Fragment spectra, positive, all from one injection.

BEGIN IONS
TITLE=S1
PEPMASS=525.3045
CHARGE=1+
525.3036 100 C26H46NaO9+ precursor
277.1774 50 C15H26NaO3+
347.2561 18 C20H36NaO3+
345.2390 5 C20H34NaO3+
203.0524 1
515.0204 1
363.2519 1
296.6743 1
159.9706 1
END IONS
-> C26H46NaO9+; most likely C26H46O9 as [M+Na]+. No structure assigned. Observed at 198 s.
Ranked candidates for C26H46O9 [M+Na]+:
- C=CC(C)(CC(O)C=C(C)CCC=C(C)CCC(O)C(C)(C)O)OC1OC(CO)C(O)C(O)C1O (in silico): 0.12
- something else: 0.88

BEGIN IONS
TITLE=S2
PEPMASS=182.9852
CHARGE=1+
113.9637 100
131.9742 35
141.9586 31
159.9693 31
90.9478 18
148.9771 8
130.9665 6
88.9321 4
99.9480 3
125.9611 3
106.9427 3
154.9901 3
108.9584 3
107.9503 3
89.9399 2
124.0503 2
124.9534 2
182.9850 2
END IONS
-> Reads as inorganic or metal-containing ion. Observed at 291 s.

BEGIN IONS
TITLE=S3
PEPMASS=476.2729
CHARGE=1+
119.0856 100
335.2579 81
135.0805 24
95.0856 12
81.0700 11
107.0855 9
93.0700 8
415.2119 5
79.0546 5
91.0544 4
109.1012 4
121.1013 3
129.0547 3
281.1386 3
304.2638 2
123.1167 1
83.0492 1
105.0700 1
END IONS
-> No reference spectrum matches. Formula candidates: C23H39N3NaO6+ (96% of fragment height). By mass alone: 135.0805 C9H11O+, 119.0856 C9H11+, 107.0855 C8H11+, 95.0856 C7H11+, 93.0700 C7H9+, 81.0700 C6H9+. Observed at 289 s.

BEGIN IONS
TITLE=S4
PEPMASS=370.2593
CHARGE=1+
223.0968 100
241.1069 68 C12H17O5+
107.0492 57 C7H7O+
149.0598 42 C9H9O2+
117.0543 6 C5H9O3+
219.1749 4 C15H23O+
354.3593 4
163.1120 3
337.9382 3
269.1207 3
128.8478 3
END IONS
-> Ion formula C20H36NO5+; adduct and structure open. Observed at 285 s.

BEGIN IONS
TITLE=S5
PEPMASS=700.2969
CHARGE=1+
191.0703 100 C11H11O3+
151.0391 59 C8H7O3+
134.0812 50 C5H12NO3+
387.1438 28 C21H23O7+
137.0598 19 C8H9O2+
263.0912 15 C14H15O5+
131.0492 12 C9H7O+
181.0494 11 C9H9O4+
163.0756 10 C10H11O2+
355.1176 8 C20H19O6+
147.0441 8 C9H7O2+
167.0703 7 C9H11O3+
233.0810 5 C13H13O4+
209.0800 3
235.0962 3
148.0522 3
205.0859 2
517.1871 2
END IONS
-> Tentative composition C36H46NO13+. This ion alone may not settle the call. Observed at 176 s.

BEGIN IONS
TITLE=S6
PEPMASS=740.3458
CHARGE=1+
215.1069 100 C14H15O2+
173.0962 73 C12H13O+
233.1173 64 C14H17O3+
187.1115 50 C13H15O+
145.1010 29 C11H13+
121.0646 21 C8H9O+
205.1224 21 C13H17O2+
133.0652 20 C9H9O+
197.0965 17 C14H13O+
337.1284 17 C17H21O7+
105.0697 9 C8H9+
159.1170 9 C12H15+
159.0805 8 C11H11O+
97.0649 7 C6H9O+
207.1376 7 C13H19O2+
355.1401 6 C17H23O8+
125.0595 6 C7H9O2+
171.1169 5 C13H15+
END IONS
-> Tentative composition C36H54NO15+. Observed at 219 s.

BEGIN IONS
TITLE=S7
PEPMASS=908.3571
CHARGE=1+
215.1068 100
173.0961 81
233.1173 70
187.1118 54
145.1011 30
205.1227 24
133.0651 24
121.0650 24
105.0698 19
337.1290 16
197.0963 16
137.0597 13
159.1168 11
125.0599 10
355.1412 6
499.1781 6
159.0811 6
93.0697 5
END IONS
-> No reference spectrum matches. Formula: undetermined. By mass alone: 159.1168 C12H15+, 145.1011 C11H13+, 125.0599 C7H9O2+, 121.0650 C8H9O+, 105.0698 C8H9+. Observed at 195 s.

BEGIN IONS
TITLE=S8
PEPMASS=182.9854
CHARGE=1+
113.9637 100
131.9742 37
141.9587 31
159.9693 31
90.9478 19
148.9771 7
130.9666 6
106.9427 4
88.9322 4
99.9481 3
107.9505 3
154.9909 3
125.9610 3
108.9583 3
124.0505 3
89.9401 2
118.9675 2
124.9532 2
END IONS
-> Reads as inorganic or metal-containing ion. Observed at 278 s.

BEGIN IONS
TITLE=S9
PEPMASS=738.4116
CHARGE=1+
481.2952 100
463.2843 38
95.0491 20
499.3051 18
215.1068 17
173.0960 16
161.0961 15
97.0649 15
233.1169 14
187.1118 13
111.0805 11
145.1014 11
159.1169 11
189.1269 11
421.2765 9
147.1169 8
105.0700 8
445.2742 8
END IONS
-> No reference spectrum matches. Formula candidates: C44H56N3O7+ (100% of fragment height). By mass alone: 159.1169 C12H15+, 147.1169 C11H15+, 145.1014 C11H13+, 111.0805 C7H11O+, 105.0700 C8H9+, 97.0649 C6H9O+, 95.0491 C6H7O+. Observed at 224 s.

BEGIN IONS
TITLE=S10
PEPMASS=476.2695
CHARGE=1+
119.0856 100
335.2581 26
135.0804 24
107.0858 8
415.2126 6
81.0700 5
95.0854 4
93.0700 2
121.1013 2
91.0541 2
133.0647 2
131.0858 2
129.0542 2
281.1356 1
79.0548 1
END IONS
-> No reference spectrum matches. Formula: undetermined. By mass alone: 135.0804 C9H11O+, 119.0856 C9H11+, 107.0858 C8H11+, 81.0700 C6H9+. Observed at 290 s.

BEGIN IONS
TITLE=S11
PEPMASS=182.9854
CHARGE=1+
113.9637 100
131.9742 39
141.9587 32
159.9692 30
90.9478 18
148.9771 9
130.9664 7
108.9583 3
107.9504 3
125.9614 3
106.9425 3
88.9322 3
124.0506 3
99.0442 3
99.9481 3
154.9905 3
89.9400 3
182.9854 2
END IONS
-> Reads as inorganic or metal-containing ion. Observed at 267 s.

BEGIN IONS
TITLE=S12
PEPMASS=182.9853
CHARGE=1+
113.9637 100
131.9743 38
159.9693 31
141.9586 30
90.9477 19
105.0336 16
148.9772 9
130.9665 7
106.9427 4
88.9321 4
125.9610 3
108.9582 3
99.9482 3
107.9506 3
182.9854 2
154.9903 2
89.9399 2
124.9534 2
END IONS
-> Reads as inorganic or metal-containing ion. Observed at 283 s.

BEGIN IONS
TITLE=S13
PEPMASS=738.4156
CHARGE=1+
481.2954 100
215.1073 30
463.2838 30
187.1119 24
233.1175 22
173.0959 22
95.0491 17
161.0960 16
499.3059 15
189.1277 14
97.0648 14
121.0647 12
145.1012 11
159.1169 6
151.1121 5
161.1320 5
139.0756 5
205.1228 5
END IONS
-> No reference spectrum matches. Formula: undetermined. By mass alone: 159.1169 C12H15+, 151.1121 C10H15O+, 145.1012 C11H13+, 121.0647 C8H9O+, 97.0648 C6H9O+, 95.0491 C6H7O+. Observed at 224 s.

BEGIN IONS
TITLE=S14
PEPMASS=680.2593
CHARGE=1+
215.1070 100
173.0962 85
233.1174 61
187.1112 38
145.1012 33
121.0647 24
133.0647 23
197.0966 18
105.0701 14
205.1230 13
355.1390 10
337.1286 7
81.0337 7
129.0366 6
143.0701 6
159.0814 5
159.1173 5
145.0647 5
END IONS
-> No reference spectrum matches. Formula candidates: C25H46NO20+ (90% of fragment height). By mass alone: 159.1173 C12H15+, 145.1012 C11H13+, 143.0701 C7H11O3+, 121.0647 C8H9O+, 105.0701 C8H9+, 81.0337 C5H5O+. Observed at 196 s.

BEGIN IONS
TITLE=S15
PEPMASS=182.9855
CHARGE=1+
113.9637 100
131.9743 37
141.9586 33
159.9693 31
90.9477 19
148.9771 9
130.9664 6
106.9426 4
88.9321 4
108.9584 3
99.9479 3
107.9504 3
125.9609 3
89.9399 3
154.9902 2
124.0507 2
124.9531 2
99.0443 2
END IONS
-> Reads as inorganic or metal-containing ion. Observed at 273 s.

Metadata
Organism or sample type: Cucumis melo
Acquired on: Q Exactive
Material: stem 1
Treatment: uninoculated control
Title: bacterized plants
